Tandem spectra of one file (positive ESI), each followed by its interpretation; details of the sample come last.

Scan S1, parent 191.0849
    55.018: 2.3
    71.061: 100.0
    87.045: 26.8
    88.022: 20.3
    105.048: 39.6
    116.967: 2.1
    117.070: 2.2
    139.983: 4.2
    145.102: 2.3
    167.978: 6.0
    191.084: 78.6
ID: Fragment formulas: 105.048 C3H9N2S+, 88.022 C3H6NS+, 87.045 C4H7O2+, 71.061 C3H7N2+. C7H15N2O2S+; most likely C7H14N2O2S as [M+H]+. No structure assigned. Confidence 0.78. RT 1.1 min.

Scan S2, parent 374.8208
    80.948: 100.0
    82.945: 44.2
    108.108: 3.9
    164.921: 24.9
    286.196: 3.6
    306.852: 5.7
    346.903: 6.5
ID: Likely inorganic or metal-containing ion. Confidence 0.65. RT 0.8 min.

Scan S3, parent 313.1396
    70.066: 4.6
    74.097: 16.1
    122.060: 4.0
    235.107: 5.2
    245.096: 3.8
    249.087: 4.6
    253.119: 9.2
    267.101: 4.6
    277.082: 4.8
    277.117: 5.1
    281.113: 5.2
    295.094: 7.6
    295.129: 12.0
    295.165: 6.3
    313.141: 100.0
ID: Precursor loses H2O to 295.129, C2H4O2 to 253.119. Best ion formula, uncertain: C14H21N2O6+. This ion alone may not settle the call. Confidence 0.89. RT 1.1 min.

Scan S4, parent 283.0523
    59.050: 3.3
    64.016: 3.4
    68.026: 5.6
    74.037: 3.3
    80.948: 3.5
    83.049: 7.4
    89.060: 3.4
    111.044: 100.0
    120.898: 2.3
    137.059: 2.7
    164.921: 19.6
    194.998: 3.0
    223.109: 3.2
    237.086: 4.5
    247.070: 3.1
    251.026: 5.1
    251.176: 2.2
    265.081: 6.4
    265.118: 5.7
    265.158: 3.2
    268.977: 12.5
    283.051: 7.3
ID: Small ions: 83.049 C5H7O+. Formula candidates: C17H12ClO2+ 0.45. RT 0.9 min.

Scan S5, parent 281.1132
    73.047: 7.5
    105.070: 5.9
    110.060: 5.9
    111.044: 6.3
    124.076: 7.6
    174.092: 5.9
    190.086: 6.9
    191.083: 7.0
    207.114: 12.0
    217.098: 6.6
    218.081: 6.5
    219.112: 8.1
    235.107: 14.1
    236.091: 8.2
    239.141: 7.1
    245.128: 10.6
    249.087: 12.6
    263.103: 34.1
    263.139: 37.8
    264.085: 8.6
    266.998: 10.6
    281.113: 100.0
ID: Precursor loses H2O to 263.103, CH4O to 249.087, CH2O2 + H2O to 217.098, C2H2O3 to 207.114. The ion is C13H17N2O5+. A better scan would help confirm this. RT 1.3 min.

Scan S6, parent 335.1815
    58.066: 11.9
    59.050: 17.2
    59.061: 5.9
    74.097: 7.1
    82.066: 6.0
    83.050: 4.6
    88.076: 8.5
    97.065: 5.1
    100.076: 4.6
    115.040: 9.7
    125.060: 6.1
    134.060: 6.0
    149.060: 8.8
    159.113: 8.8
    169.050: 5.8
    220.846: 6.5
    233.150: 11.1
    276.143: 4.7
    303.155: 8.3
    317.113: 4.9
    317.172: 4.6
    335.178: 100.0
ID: Precursor loses H2O to 317.172. Small ions: 159.113 C7H15N2O2+, 125.060 C7H9O2+, 115.040 C5H7O3+, 88.076 C4H10NO+, 74.097 C4H12N+. RT 0.9 min.

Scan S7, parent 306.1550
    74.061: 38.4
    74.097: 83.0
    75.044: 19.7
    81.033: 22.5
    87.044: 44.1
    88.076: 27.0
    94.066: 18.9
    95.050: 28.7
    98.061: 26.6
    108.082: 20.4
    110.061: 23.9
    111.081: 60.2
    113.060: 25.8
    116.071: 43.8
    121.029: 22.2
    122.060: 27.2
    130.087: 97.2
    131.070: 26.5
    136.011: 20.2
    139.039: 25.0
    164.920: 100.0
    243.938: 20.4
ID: Best ion formula, uncertain: C13H24NO7+. This ion alone may not settle the call. Confidence 0.60. RT 0.9 min.

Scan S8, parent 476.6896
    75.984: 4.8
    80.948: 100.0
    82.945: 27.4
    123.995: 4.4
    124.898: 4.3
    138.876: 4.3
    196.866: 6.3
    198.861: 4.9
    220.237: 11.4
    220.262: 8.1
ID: Likely inorganic or metal-containing ion. Confidence 0.80. RT 0.7 min.

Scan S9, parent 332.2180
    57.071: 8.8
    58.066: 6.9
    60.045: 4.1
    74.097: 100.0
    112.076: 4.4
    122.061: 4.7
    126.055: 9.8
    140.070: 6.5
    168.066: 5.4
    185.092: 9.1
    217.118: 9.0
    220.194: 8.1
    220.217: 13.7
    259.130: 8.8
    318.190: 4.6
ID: Small ions: 126.055 C6H8NO2+, 74.097 C4H12N+, 57.071 C4H9+. Formula candidates: C15H30N3O5+ 0.42. RT 1.2 min.

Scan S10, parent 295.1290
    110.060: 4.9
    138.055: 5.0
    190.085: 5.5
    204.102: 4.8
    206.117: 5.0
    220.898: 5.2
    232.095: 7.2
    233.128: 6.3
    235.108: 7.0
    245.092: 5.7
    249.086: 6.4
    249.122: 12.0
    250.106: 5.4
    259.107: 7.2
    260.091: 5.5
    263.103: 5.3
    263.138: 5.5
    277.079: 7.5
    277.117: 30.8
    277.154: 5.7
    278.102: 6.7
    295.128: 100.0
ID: Precursor loses CH4O to 263.103, C2H4O2 to 235.108. Main product ions: 263.103 C13H15N2O4+, 245.092 C13H13N2O3+, 235.108 C12H15N2O3+, 138.055 C7H8NO2+. Best ion formula, uncertain: C14H19N2O5+. RT 1.5 min.

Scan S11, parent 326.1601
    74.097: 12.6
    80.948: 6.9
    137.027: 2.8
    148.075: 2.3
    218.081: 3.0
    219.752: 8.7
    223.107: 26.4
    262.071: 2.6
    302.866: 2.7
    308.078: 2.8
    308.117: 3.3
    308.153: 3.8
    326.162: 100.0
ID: Best ion formula, uncertain: C16H24NO6+. This spectrum alone may not be enough to confirm it. RT 0.9 min.

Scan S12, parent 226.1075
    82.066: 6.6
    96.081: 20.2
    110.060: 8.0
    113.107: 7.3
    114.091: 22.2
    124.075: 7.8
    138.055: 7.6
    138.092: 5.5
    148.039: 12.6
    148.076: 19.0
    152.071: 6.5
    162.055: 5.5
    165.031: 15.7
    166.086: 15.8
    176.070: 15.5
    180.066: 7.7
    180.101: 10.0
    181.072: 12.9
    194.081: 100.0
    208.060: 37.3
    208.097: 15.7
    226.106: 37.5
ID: Precursor loses H2O to 208.097, CH4O to 194.081, C2H4O2 to 166.086. Fragment formulas: 208.097 C11H14NO3+, 194.081 C10H12NO3+, 166.086 C9H12NO2+, 148.076 C9H10NO+, 114.091 C6H12NO+, 96.081 C6H10N+. C11H16NO4+; most likely C11H15NO4 as [M+H]+. No structure assigned. Confidence 0.84. RT 1.5 min.

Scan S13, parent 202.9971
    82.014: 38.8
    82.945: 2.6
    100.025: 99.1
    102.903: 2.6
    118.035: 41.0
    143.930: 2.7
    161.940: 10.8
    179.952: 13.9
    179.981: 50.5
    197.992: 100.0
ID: Reads as magnesium adduct ion (MgC4H7N2O4S+). Confidence 0.50. RT 0.7 min.

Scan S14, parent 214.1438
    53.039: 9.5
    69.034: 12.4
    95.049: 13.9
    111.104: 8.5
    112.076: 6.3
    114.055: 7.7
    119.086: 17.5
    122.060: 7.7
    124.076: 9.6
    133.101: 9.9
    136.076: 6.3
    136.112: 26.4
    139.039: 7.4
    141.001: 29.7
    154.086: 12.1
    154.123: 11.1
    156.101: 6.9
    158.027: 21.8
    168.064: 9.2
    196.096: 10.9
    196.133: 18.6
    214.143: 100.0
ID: Precursor loses H2O to 196.133, C2H4O2 to 154.123. Main product ions: 136.112 C9H14N+, 119.086 C9H11+, 95.049 C6H7O+, 69.034 C4H5O+. C11H20NO3+; most likely C11H19NO3 as [M+H]+. No structure assigned. Confidence 0.81. RT 1.4 min.

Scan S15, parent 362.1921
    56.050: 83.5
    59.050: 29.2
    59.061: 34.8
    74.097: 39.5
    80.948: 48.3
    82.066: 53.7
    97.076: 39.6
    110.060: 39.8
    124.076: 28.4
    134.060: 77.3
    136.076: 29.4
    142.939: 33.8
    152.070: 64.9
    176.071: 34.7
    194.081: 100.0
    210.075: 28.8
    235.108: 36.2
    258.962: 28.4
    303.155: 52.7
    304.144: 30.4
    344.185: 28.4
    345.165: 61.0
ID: Small ions: 110.060 C6H8NO+, 97.076 C5H9N2+, 82.066 C5H8N+, 74.097 C4H12N+, 56.050 C3H6N+. RT 0.8 min.

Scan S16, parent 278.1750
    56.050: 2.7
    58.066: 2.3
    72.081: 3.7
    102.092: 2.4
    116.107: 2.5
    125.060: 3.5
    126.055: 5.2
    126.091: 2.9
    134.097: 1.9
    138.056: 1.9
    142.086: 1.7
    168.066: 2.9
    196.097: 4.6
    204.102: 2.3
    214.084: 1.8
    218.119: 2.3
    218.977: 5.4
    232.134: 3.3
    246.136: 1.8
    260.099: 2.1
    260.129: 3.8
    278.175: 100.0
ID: Precursor loses C2H6O to 232.134. Main product ions: 196.097 C10H14NO3+, 126.055 C6H8NO2+, 72.081 C4H10N+. C16H24NO3+; most likely C16H23NO3 as [M+H]+. No structure assigned. Confidence 0.71. RT 1.3 min.

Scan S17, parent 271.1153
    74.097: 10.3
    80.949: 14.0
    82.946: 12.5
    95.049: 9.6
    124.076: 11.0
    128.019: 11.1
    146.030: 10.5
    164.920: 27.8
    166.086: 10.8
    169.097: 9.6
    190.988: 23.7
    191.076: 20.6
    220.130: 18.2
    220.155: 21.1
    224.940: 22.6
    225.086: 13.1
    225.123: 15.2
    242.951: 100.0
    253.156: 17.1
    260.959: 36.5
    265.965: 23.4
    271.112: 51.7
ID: Small ions: 169.097 C8H13N2O2+, 74.097 C4H12N+. RT 1.0 min.

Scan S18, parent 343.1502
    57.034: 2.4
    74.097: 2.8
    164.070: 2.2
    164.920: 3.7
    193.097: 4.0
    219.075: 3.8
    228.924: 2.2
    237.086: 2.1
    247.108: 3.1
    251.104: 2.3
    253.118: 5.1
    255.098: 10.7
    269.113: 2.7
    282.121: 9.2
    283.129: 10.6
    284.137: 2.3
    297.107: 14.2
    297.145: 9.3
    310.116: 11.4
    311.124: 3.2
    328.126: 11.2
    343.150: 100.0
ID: Precursor loses CH4O to 311.124, CH2O2 to 297.145, C2H4O2 to 283.129. Assigned ions: 297.145 C14H21N2O5+, 283.129 C13H19N2O5+, 255.098 C11H15N2O5+. C15H23N2O7+; most likely C15H22N2O7 as [M+H]+. No structure assigned. Likely class: Carboxylic acids and derivatives. Confidence 0.96. RT 0.9 min.

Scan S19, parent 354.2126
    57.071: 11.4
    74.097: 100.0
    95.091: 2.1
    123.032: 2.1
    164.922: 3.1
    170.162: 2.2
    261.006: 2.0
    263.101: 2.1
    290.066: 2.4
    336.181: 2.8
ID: Small ions: 74.097 C4H12N+, 57.071 C4H9+. Formula candidates: C15H32NO8+ 0.40. RT 1.0 min.

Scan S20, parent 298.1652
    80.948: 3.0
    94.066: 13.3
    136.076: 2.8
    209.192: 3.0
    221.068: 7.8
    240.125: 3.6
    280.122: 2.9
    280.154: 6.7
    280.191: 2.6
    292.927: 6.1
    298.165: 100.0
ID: Main product ions: 240.125 C12H18NO4+, 94.066 C6H8N+. Best ion formula, uncertain: C15H24NO5+. RT 0.9 min.

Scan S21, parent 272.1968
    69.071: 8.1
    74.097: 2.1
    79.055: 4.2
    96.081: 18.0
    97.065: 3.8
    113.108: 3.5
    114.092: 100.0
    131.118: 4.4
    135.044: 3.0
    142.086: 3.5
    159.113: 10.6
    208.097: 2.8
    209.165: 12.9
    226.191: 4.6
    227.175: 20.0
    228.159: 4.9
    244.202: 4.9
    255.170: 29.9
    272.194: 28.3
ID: Precursor loses NH3 to 255.170, CH3NO to 227.175. Fragment formulas: 255.170 C13H23N2O3+, 227.175 C12H23N2O2+, 114.092 C6H12NO+. C13H26N3O3+; most likely C13H25N3O3 as [M+H]+. No structure assigned. Confidence 0.74. RT 1.4 min.
Chance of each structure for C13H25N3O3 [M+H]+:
- NC(=O)CCCCCNC(=O)CCCCCNC=O (in silico), p=0.12
- not listed, p=0.88

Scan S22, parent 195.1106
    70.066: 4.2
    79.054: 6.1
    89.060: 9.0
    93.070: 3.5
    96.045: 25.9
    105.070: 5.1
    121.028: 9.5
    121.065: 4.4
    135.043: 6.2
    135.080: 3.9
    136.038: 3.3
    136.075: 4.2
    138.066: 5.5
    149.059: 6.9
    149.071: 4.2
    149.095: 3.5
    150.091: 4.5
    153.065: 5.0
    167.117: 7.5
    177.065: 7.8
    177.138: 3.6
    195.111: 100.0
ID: Precursor loses CO to 167.117, C3H9N to 136.038. Small ions: 89.060 C4H9O2+, 70.066 C4H8N+. RT 1.5 min.

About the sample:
Source given for the study: environmental samples
Mass spectrometer: Q Exactive
Run details: method: LC-MS/MS positive mode, Q Exactive; setting: CTD cast seawater; material: seawater dissolved organic matter (PPL extract)
Project: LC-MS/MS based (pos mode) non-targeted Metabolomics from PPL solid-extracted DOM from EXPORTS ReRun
